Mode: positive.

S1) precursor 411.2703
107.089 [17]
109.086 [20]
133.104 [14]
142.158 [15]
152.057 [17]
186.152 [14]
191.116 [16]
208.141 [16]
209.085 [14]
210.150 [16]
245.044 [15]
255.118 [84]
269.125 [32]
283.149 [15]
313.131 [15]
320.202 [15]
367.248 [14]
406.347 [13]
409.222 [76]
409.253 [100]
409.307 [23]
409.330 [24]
Best ion formula, uncertain: C19H41NO6P+. The selected precursor is its M+1 isotope peak. Retention time: 330 s.

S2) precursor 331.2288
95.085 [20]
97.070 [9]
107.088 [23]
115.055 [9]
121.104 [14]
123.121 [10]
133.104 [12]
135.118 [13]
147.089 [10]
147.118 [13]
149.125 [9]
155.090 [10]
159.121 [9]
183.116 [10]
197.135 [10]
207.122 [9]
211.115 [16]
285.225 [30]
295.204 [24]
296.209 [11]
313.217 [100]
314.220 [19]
Losses from the precursor: H2O to 313.217, CH2O2 to 285.225. Fragments with one fitting formula: 115.055 C9H7+. Ranked ion formulas (unconfirmed): C18H35O3S+ (45% of fragment height). Retention time: 334 s.

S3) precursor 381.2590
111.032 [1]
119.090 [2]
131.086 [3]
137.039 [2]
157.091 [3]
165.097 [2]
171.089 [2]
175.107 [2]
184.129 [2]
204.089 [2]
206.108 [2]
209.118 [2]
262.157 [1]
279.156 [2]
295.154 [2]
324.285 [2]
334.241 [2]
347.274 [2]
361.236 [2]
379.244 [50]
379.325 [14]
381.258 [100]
The ion is C20H38NaO5+. Another ion of the same compound would help confirm this. Retention time: 339 s.

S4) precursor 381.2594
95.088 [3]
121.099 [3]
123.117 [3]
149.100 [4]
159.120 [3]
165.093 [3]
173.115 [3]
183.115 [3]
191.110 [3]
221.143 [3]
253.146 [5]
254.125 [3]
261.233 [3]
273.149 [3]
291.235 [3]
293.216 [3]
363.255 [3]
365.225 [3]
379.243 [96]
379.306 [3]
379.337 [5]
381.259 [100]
Best ion formula, uncertain: C20H38NaO5+. Another ion of the same compound would help confirm this. Retention time: 343 s.

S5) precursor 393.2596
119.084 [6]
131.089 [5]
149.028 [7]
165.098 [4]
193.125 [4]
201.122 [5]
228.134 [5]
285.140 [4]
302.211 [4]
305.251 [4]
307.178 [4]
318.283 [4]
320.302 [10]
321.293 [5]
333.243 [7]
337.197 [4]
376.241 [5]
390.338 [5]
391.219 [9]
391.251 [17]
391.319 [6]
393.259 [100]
The ion is C21H38NaO5+. Another ion of the same compound would help confirm this. Retention time: 343 s.

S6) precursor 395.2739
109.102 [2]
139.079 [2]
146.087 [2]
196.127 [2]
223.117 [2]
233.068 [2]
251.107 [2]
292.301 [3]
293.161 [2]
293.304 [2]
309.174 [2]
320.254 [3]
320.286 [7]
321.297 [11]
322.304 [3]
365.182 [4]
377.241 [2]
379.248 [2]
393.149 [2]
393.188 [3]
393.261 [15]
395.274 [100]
Fragments with one fitting formula: 109.102 C8H13+. Retention time: 348 s.

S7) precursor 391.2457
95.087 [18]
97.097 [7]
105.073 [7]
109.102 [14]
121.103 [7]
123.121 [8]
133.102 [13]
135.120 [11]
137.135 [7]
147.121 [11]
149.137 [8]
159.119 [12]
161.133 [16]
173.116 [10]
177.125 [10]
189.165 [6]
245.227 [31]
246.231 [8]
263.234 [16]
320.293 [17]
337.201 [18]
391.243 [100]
Fragments with one fitting formula: 133.102 C10H13+, 109.102 C8H13+, 95.087 C7H11+. Retention time: 353 s.

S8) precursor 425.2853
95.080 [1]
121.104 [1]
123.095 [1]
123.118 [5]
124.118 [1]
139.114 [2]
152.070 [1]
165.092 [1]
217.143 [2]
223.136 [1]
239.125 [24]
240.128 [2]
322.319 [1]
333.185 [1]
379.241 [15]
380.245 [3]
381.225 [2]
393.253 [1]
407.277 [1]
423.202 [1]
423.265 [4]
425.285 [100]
Fragments with one fitting formula: 123.118 C9H15+. Ranked ion formulas (unconfirmed): C19H41N2O8+ (65% of fragment height). Retention time: 361 s.

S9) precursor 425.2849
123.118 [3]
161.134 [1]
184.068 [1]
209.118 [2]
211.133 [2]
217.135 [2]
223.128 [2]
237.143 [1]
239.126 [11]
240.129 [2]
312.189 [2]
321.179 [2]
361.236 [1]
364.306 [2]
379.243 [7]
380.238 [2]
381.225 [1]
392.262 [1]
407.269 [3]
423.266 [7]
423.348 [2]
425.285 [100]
Losses from the precursor: C2H6O to 379.243. Retention time: 364 s.

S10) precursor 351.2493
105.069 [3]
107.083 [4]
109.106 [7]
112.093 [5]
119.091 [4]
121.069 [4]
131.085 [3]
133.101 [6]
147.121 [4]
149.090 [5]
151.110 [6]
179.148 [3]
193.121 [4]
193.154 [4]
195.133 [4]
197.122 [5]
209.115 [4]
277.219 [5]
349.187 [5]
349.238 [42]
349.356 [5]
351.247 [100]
Ranked ion formulas (unconfirmed): C21H35O4+ (36% of fragment height). Retention time: 379 s.

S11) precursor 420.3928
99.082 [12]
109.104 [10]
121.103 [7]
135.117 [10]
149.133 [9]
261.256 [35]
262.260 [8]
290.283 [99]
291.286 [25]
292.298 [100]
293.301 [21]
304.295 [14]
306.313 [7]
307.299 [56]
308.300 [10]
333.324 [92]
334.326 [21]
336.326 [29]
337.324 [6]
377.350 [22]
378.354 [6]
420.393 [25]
Fragments with one fitting formula: 149.133 C11H17+. Ranked ion formulas (unconfirmed): C26H50N3O+ (63% of fragment height). Retention time: 382 s.

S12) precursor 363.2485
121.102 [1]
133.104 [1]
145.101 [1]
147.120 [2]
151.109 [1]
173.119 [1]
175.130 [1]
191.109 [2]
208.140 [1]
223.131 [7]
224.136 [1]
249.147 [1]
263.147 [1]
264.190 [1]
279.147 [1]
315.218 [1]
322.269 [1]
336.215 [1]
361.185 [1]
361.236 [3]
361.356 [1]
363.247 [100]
Best ion formula, uncertain: C20H36NaO4+. Another ion of the same compound would help confirm this. Retention time: 393 s.

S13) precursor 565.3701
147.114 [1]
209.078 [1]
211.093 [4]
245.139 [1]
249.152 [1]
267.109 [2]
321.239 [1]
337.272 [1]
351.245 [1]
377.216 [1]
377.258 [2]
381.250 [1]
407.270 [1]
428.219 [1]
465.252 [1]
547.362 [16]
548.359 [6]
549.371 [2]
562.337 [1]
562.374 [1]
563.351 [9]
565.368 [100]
C30H54NaO8+; most likely C30H54O8 as [M+Na]+. No structure assigned. Another ion of the same compound would help confirm this. Confidence 0.88. Retention time: 400 s.
Peak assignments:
209.078 = C9H14NaO4+
211.093 = C9H16NaO4+
245.139 = C12H21O5+
267.109 = C10H19O8+
321.239 = C18H34NaO3+
381.250 = C18H37O8+
547.362 = C30H52NaO7+
565.368 = precursor

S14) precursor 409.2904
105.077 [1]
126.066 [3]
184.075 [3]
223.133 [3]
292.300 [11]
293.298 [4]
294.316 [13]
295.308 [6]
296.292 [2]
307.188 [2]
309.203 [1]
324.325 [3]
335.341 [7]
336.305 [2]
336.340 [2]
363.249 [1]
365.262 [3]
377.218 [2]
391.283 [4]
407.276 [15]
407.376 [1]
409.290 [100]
Losses from the precursor: H2O to 391.283. Retention time: 401 s.

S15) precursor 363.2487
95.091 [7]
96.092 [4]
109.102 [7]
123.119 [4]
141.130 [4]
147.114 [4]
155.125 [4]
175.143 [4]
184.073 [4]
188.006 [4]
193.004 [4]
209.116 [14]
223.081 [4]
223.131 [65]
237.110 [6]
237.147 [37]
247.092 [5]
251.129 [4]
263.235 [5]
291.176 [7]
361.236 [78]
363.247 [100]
Best ion formula, uncertain: C20H36NaO4+. Another ion of the same compound would help confirm this. Confidence 0.75. Retention time: 403 s.
Peak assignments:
109.102 = C8H13+
237.110 = C11H18NaO4+
363.247 = precursor

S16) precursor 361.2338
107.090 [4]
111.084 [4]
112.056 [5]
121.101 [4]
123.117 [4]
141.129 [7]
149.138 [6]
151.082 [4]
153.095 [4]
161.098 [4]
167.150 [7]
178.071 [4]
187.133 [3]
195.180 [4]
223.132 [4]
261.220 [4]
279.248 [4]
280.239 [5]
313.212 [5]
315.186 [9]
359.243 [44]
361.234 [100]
Best ion formula, uncertain: C22H33O4+. This scan alone may not settle the call. Retention time: 405 s.

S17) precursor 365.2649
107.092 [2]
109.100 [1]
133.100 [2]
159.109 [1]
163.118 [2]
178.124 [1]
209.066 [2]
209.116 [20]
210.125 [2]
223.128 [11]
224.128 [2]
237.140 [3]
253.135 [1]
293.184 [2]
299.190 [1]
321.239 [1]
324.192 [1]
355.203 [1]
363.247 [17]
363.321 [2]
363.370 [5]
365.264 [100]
Best ion formula, uncertain: C20H38NaO4+. Another ion of the same compound would help confirm this. Retention time: 406 s.

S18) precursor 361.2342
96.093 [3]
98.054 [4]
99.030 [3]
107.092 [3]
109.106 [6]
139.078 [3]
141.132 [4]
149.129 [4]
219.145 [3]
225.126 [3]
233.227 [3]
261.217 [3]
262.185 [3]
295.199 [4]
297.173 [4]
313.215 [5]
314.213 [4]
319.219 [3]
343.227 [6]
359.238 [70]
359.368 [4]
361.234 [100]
Best ion formula, uncertain: C22H33O4+. This scan alone may not settle the call. Retention time: 406 s.

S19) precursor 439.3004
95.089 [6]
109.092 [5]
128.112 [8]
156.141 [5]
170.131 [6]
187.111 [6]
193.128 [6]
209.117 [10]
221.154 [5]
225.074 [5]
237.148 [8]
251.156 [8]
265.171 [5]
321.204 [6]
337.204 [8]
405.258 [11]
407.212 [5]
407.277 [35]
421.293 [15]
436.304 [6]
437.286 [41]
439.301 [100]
Losses from the precursor: H2O to 421.293, CH4O to 407.277. Ranked ion formulas (unconfirmed): C25H43O6+ (61% of fragment height); C20H43N2O8+ (62% of fragment height). Under C25H43O6+: fragments: 421.293 C25H41O5+, 407.277 C24H39O5+, 337.204 C19H29O5+, 321.204 C19H29O4+, 237.148 C14H21O3+, 225.074 C11H13O5+, 221.154 C14H21O2+, 209.117 C12H17O3+, 187.111 C13H15O+. Retention time: 415 s.

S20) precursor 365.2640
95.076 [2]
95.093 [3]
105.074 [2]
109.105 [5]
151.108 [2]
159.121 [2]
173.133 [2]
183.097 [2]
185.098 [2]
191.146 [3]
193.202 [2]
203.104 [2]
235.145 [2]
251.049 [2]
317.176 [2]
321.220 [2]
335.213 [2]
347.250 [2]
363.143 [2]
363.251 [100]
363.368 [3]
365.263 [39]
Best ion formula, uncertain: C22H37O4+. This scan alone may not settle the call. Retention time: 416 s.

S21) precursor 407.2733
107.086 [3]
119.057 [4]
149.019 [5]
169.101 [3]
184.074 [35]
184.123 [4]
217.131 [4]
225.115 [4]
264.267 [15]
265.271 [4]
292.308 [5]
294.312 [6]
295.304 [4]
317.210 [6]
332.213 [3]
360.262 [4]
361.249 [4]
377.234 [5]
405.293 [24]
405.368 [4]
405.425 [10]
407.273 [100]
Fragments with one fitting formula: 107.086 C8H11+. Retention time: 431 s.

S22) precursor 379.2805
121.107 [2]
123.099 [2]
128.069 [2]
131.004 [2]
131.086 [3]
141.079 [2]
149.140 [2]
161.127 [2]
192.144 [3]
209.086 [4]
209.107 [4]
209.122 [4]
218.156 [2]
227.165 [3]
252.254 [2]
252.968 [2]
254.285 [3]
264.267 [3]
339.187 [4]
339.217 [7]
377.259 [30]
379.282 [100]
Fragments with one fitting formula: 149.140 C5H17N4O+, 131.086 C10H11+. Retention time: 433 s.

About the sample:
Source given for the study: animalia
Acquired on: maXis
Preparation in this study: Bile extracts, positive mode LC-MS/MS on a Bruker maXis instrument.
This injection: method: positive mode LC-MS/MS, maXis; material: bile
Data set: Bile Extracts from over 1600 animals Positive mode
Tags: Bile Acids, Animals, Bile Salts
MassIVE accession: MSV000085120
